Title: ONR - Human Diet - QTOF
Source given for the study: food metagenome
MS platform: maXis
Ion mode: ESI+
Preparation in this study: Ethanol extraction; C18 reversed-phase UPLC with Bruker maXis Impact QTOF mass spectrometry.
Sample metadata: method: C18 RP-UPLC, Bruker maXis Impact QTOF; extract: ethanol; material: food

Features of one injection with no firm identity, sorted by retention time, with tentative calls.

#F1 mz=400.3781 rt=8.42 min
[163.0117, 4%]|[283.2616, 4%]|[311.2950, 100%] <C20H39O2+ (C4H11NO lost)>|[312.2986, 23%]|[319.1915, 8%]|[337.2061, 12%]|[354.9460, 3%]|[400.3797, 7%] <C24H50NO3+ precursor>
Which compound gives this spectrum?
Best ion formula, uncertain: C24H50NO3+. A better scan would help confirm this.
Chance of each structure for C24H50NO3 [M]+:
0.34 2-hydroxyethyl-dimethyl-(2-octadecanoyloxyethyl)azanium, CCCCCCCCCCCCCCCCCC(=O)OCC[N+](C)(C)CCO
0.66 not listed

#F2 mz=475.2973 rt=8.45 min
[132.9871, 4%]|[135.0043, 6%]|[175.0139, 5%]|[200.9537, 4%]|[208.9337, 4%]|[251.0459, 100%] <C12H12O4P+>|[252.0559, 12%]|[307.1098, 96%] <C16H20O4P+ (C12H24 lost)>|[308.1150, 11%]|[363.1700, 56%]|[364.1740, 21%]|[419.2353, 4%] <C24H36O4P+ (C4H8 lost)>|[473.3303, 4%]
What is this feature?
C28H44O4P+; most likely C28H43O4P as [M+H]+. No structure assigned. Likely class: Organic phosphoric acids and derivatives.
Chance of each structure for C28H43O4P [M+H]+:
0.30 bis(2,4-ditert-butylphenyl) hydrogen phosphate, CC(C)(C)c1ccc(OP(=O)(O)Oc2ccc(C(C)(C)C)cc2C(C)(C)C)c(C(C)(C)C)c1
0.07 bis(2,6-ditert-butylphenyl) hydrogen phosphate, CC(C)(C)c1cccc(C(C)(C)C)c1OP(=O)(O)Oc1c(C(C)(C)C)cccc1C(C)(C)C
0.04 CC(C)(C)CC(C)(C)c1ccc(OP(=O)(O)Oc2ccc(C(C)(C)CC(C)(C)C)cc2)cc1
0.03 bis(3,5-ditert-butylphenyl) hydrogen phosphate, CC(C)(C)c1cc(OP(=O)(O)Oc2cc(C(C)(C)C)cc(C(C)(C)C)c2)cc(C(C)(C)C)c1
0.56 not listed

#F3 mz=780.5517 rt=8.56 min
[85.1020, 2%]|[86.0974, 13%]|[109.1026, 3%]|[125.0011, 4%]|[146.9817, 81%] <C2H5NaO4P+>|[164.9930, 3%]|[184.0739, 100%]|[185.0769, 7%]|[208.0017, 2%]|[239.2393, 3%]|[441.2411, 3%]|[465.2386, 2%]|[524.3207, 2%]|[573.4890, 2%]|[575.5076, 20%] <C40H65NO+•>|[576.5058, 18%]|[595.4708, 5%]|[596.4717, 2%]|[597.4859, 67%]|[598.4901, 23%]|[599.4906, 5%]|[719.4589, 2%]|[721.4792, 45%] <C39H71NaO8P+ (C3H9N lost)>|[722.4786, 22%]|[723.4791, 6%]|[778.5375, 3%]|[780.5510, 64%] <C42H80NNaO8P+ precursor>
What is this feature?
Best ion formula, uncertain: C42H80NNaO8P+.

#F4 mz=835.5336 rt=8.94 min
[81.0695, 5%] <C6H9+>|[123.1178, 6%] <C9H15+>|[146.9815, 12%]|[177.1624, 3%]|[184.0735, 18%] <C9H12O4+•>|[207.9963, 4%]|[245.2293, 3%]|[263.2359, 15%] <C18H31O+>|[313.2764, 3%]|[314.2811, 3%]|[573.4951, 3%]|[575.5031, 100%] <C37H67O4+>|[576.5082, 45%]|[577.5077, 16%]|[596.4724, 3%]|[597.4783, 9%]|[598.4935, 3%]|[651.5353, 5%] <C36H76O7P+ (C7H4O6 lost)>|[652.6005, 8%]|[653.6157, 4%]|[721.4688, 9%]|[722.4865, 6%]|[776.5964, 8%]|[777.6069, 4%]|[780.5571, 32%]|[781.5508, 9%]|[833.5541, 23%]
What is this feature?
Probably PI 34:2, C43H79O13P, as [M+H]+.

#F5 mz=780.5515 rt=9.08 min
[86.0964, 5%] <C5H12N+>|[124.9999, 2%]|[146.9814, 30%] <C2H5NaO4P+>|[184.0734, 100%]|[185.0775, 3%]|[575.5036, 8%]|[576.5081, 3%]|[597.4849, 19%]|[598.4893, 8%]|[721.4778, 15%] <C39H71NaO8P+ (C3H9N lost)>|[722.4813, 7%]|[780.5505, 20%] <C42H80NNaO8P+ precursor>
What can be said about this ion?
Best ion formula, uncertain: C42H80NNaO8P+.

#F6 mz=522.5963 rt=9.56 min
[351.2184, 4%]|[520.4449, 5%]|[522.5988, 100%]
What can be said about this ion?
Best ion formula, uncertain: C36H76N+. A better scan would help confirm this.

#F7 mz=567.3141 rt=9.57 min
[282.2793, 2%]|[309.3297, 1%]|[310.3107, 2%]|[329.0816, 1%]|[423.2716, 5%] <C22H40NaO6+ (C6H8O4 lost)>|[424.2720, 1%]|[495.2937, 31%]|[496.2972, 10%]|[497.2969, 1%]|[564.6072, 1%]|[567.3140, 100%] <C28H48NaO10+ precursor>
Which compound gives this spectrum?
Best ion formula, uncertain: C28H48NaO10+. This ion alone may not settle the call.

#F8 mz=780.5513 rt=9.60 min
[86.0970, 3%]|[124.9991, 3%]|[146.9815, 14%] <C2H5NaO4P+>|[184.0733, 100%]|[185.0766, 5%]|[575.5057, 5%]|[597.4843, 8%]|[598.4901, 3%]|[721.4758, 6%] <C39H71NaO8P+ (C3H9N lost)>|[722.4814, 4%]|[780.5520, 11%] <C42H80NNaO8P+ precursor>
Annotation?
Best ion formula, uncertain: C42H80NNaO8P+.

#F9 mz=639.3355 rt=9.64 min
[197.0801, 2%] <C10H13O4+>|[235.1283, 2%]|[283.2636, 10%] <C18H35O2+>|[311.2963, 5%]|[312.2959, 2%]|[401.1078, 1%]|[402.1193, 2%]|[495.2934, 7%]|[496.2986, 3%]|[567.3129, 37%] <C28H48NaO10+ (C3H4O2 lost)>|[568.3172, 11%]|[569.3217, 2%]|[636.1549, 4%]|[637.1490, 3%]|[639.3360, 100%] <C31H52NaO12+ precursor>
What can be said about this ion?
Tentatively CCCCCCCCCCCCCCCCCC(=O)OCC(COC(=O)C(OC(C)=O)C(OC(C)=O)C(=O)O)OC(C)=O or a related isomer (C31H52O12, [M+Na]+). Likely class: Carboxylic acids and derivatives. A better scan would help confirm this.
Chance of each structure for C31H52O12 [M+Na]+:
0.55 CCCCCCCCCCCCCCCCCC(=O)OCC(COC(=O)C(OC(C)=O)C(OC(C)=O)C(=O)O)OC(C)=O
0.45 not listed

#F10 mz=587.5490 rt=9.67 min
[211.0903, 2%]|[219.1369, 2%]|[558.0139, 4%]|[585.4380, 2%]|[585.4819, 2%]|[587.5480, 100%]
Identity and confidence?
The ion is C36H72N2NaO2+. This ion alone may not settle the call.

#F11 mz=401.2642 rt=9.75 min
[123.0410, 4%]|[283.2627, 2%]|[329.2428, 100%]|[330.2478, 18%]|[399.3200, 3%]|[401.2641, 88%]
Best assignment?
Ranked ion formulas (unconfirmed): C20H37N2O6+ 0.20. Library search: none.

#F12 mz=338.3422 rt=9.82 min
[69.0709, 53%] <C5H9+>|[79.0548, 24%] <C6H7+>|[81.0695, 43%] <C6H9+>|[83.0852, 99%] <C6H11+>|[85.1008, 21%] <C6H13+>|[93.0700, 48%] <C7H9+>|[95.0857, 72%] <C7H11+>|[97.0649, 41%] <C6H9O+>|[97.1017, 100%] <C7H13+>|[100.0757, 58%] <C5H10NO+>|[107.0856, 55%] <C8H11+>|[109.1004, 37%] <C8H13+>|[111.0805, 50%] <C7H11O+>|[111.1159, 38%] <C8H15+>|[114.0915, 56%] <C6H12NO+>|[121.1010, 49%] <C9H13+>|[125.0966, 28%] <C8H13O+>|[128.1076, 33%] <C7H14NO+>|[135.1162, 90%] <C10H15+>|[139.1114, 34%] <C9H15O+ (C13H29N lost)>|[142.1227, 21%] <C8H16NO+ (C14H28 lost)>|[149.1324, 63%] <C11H17+ (C11H27NO lost)>|[163.1468, 27%]|[177.1632, 21%] <C13H21+ (C9H23NO lost)>|[296.3296, 23%]|[303.3024, 54%]|[321.3153, 37%] <C22H41O+ (NH3 lost)>|[338.3419, 66%] <C22H44NO+ precursor>
What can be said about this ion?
C22H44NO+; most likely C22H43NO as [M+H]+. No structure assigned.

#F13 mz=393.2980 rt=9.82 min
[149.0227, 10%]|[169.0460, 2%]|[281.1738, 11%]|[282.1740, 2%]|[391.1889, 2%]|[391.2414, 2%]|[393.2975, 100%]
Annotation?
Best ion formula, uncertain: C22H42NaO4+. A better scan would help confirm this.

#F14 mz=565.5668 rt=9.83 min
[140.0680, 3%]|[281.2954, 19%] <C18H37N2+>|[282.2799, 96%] <C18H36NO+>|[283.2826, 28%]|[284.2863, 2%]|[299.3075, 24%]|[300.3070, 4%]|[309.3259, 17%] <C20H41N2+>|[310.3110, 100%] <C20H40NO+>|[311.3146, 23%]|[327.3360, 21%] <C20H43N2O+>|[328.3407, 6%]|[341.1985, 6%]|[359.2095, 4%]|[361.2127, 2%]|[377.2211, 4%]|[382.2238, 3%]|[395.2266, 2%]|[565.5638, 9%] <C36H73N2O2+ precursor>
Which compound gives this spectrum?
Best ion formula, uncertain: C36H73N2O2+. This spectrum alone may not be enough to confirm it.
Chance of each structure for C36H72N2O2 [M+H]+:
0.11 N-[2-(hexadecanoylamino)ethyl]octadecanamide, CCCCCCCCCCCCCCCCCC(=O)NCCNC(=O)CCCCCCCCCCCCCCC
0.05 CCCCCCCCCCCCCCCC(=O)NCCN(CC)C(=O)CCCCCCCCCCCCCCC (in silico)
0.84 not listed

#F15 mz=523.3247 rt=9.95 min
[257.0633, 1%] <C9H14NaO7+>|[451.3035, 15%]|[452.3065, 4%]|[453.3086, 1%]|[523.3242, 100%] <C27H48NaO8+ precursor>
Annotation?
C27H48NaO8+; most likely C27H48O8 as [M+Na]+. No structure assigned.

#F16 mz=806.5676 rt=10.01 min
[81.0694, 4%]|[86.0966, 8%] <C5H12N+>|[146.9819, 100%] <C2H5NaO4P+>|[147.9845, 7%]|[164.9920, 7%] <C2H7NaO5P+>|[184.0738, 48%]|[185.0762, 4%]|[207.9972, 7%] <C3H8NNaO6P+>|[226.9503, 5%]|[342.7787, 4%]|[473.2813, 5%] <C26H43NaO4P+>|[474.2881, 4%]|[500.3173, 4%]|[545.3185, 5%]|[601.5217, 33%]|[602.5217, 17%]|[621.4784, 6%]|[622.4758, 3%]|[623.5042, 85%] <C41H67O4+ (C3H15NNaO4P lost)>|[624.5056, 34%]|[625.5037, 11%]|[661.6165, 6%]|[747.4960, 66%] <C41H73NaO8P+ (C3H9N lost)>|[748.4988, 41%] <C41H74NaO8P+•>|[749.5211, 4%]|[750.5740, 5%] <C42H82NNaO6P+ (C2O2 lost)>|[804.5574, 6%]|[806.5665, 94%] <C44H82NNaO8P+ precursor>
Which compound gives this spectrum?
Best ion formula, uncertain: C44H82NNaO8P+.

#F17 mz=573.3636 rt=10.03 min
[81.0690, 4%] <C6H9+>|[85.1019, 4%]|[89.0595, 8%] <C4H9O2+>|[95.0868, 12%]|[97.1018, 8%] <C7H13+>|[99.1167, 5%] <C7H15+>|[109.1018, 10%] <C8H13+>|[111.1164, 4%] <C8H15+>|[123.1162, 7%] <C9H15+>|[125.1331, 4%]|[137.1329, 10%] <C10H17+>|[145.0493, 31%] <C6H9O4+>|[151.1464, 5%]|[179.1810, 3%]|[183.2084, 3%]|[195.0983, 4%]|[217.0700, 7%] <C9H13O6+>|[237.1105, 3%]|[249.2547, 9%]|[252.8783, 3%]|[267.2681, 100%] <C18H35O+>|[268.2703, 16%]|[340.2935, 4%]|[411.3117, 4%] <C24H43O5+ (C6H10O5 lost)>|[570.2802, 3%]|[571.3337, 3%]|[571.4405, 4%]
Which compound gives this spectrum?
Tentatively CC(C)CCCCCCCCCCCCCCC(=O)OC(C)C(=O)OC(C)C(=O)OC(C)C(=O)OC(C)C(=O)O or a related isomer (C30H52O10, [M+H]+). Likely class: Carboxylic acids and derivatives.
Chance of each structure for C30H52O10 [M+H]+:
0.27 CC(C)CCCCCCCCCCCCCCC(=O)OC(C)C(=O)OC(C)C(=O)OC(C)C(=O)OC(C)C(=O)O
0.19 CCCCCCCCCCCCCCCCCC(=O)OC(C)C(=O)OC(C)C(=O)OC(C)C(=O)OC(C)C(=O)O
0.54 not listed

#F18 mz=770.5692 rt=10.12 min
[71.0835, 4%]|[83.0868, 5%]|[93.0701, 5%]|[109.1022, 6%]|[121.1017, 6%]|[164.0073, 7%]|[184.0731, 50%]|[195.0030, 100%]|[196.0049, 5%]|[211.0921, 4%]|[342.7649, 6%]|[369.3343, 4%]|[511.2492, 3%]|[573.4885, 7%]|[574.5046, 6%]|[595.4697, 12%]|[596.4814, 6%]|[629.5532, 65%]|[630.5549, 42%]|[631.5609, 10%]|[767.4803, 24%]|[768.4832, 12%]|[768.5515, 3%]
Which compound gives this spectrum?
The ion is C43H81NO8P+.

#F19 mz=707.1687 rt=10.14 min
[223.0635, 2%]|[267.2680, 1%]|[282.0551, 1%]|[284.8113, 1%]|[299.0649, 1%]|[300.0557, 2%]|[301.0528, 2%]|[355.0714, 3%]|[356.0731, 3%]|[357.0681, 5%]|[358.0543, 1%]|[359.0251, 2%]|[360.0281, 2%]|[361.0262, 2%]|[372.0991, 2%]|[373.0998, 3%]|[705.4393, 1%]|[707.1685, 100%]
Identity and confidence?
Likely siloxane background ion.
